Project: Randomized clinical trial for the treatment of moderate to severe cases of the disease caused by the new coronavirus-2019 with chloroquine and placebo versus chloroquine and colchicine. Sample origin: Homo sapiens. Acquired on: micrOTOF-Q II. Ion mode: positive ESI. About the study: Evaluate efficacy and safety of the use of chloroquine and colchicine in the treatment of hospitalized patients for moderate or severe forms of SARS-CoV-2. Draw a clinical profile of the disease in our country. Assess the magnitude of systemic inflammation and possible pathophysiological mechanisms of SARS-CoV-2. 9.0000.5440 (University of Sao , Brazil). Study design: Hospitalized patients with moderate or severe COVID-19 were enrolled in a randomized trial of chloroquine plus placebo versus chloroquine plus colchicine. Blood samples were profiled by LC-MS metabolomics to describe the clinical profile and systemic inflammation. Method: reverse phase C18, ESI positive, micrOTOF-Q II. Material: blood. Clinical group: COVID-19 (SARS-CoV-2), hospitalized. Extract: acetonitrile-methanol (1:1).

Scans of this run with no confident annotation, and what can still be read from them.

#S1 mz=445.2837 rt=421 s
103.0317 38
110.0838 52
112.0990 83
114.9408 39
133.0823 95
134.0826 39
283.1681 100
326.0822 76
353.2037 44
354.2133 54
Not annotated.

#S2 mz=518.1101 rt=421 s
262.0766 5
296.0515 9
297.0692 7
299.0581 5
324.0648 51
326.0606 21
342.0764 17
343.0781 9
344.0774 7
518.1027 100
Precursor loses C6H8O6 to 342.0764.

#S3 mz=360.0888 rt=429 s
117.0557 2
258.0412 2
273.0580 27 C15H11ClFN2+ (loss of C3H5NO2)
274.0594 4
275.0517 9
287.0690 4
289.0657 2
299.0670 2
331.0680 2
360.0877 100 precursor
Tentative composition C18H16ClFN3O2+. This ion alone may not settle the call.

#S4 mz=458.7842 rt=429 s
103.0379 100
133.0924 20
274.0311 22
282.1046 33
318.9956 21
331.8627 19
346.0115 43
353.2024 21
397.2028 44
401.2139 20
By mass alone: 103.0379 C4H7O3+.

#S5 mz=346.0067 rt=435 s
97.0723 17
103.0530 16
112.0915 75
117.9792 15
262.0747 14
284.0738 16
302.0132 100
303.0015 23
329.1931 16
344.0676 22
Precursor loses HNCO to 303.0015.

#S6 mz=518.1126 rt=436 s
288.0768 9
296.0445 15
304.0566 12
323.0995 8
324.0671 46
325.0714 20
326.0773 10
342.0793 42 C18H14ClFN3O+
343.0743 10
518.1121 100 precursor
Tentative composition C24H22ClFN3O7+.
Ranked candidates for C24H21ClFN3O7 [M+H]+: 1-hydroxymidazolam beta-glucuronide, O=C(O)C1OC(OCc2ncc3n2-c2ccc(Cl)cc2C(c2ccccc2F)=NC3)C(O)C(O)C1O: 29%; 4-hydroxymidazolam beta-glucuronide, Cc1ncc2n1-c1ccc(Cl)cc1C(c1ccccc1F)=NC2OC1OC(C(=O)O)C(O)C(O)C1O: 13%; O=C(O)C1OC(OCc2cnc3n2-c2ccc(Cl)cc2C(c2ccccc2F)=NC3)C(O)C(O)C1O: 12%; none of these: 46%

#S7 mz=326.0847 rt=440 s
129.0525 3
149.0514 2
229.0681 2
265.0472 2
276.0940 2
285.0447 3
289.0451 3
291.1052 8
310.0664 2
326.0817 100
Tentative composition C18H14ClFN3+. This scan alone may not settle the call.

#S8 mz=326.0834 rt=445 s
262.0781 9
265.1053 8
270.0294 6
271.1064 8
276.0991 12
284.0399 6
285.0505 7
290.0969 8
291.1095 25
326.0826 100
Tentative composition C18H14ClFN3+.

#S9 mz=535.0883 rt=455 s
109.0436 27 C7H6F+
278.0782 6
313.0522 65
314.0556 10
315.0489 22
341.0444 14
359.0563 100
360.0609 20
361.0542 32
535.0879 49 precursor
Tentative composition C24H21ClFN2O9+.

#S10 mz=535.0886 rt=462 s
109.0426 13 C4H10ClO+
123.0232 8
313.0536 53
315.0519 15
341.0468 19
344.1888 13
359.0579 100 C18H13ClFN2O3+
360.0601 23
361.0550 37
535.0915 33 precursor
Tentative composition C24H21ClFN2O9+.

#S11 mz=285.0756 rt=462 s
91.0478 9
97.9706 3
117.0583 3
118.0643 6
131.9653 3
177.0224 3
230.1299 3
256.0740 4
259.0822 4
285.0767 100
Tentative composition C16H14ClN2O+. This scan alone may not settle the call.

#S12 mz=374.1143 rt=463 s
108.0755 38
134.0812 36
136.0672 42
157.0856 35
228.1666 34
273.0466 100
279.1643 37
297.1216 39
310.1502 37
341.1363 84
Formula candidates: C18H20N3O4S+ (68% of fragment height).

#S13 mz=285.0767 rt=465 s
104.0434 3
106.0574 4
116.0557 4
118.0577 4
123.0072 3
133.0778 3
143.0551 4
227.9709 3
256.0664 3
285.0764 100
Tentative composition C16H14ClN2O+. This scan alone may not settle the call.

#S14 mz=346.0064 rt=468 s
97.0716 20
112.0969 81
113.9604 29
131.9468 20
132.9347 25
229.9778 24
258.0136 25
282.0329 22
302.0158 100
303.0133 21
Precursor loses CO2 to 302.0158.

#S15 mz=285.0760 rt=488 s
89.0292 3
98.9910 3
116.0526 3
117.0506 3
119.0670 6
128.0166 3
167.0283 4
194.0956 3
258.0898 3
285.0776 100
Not annotated.
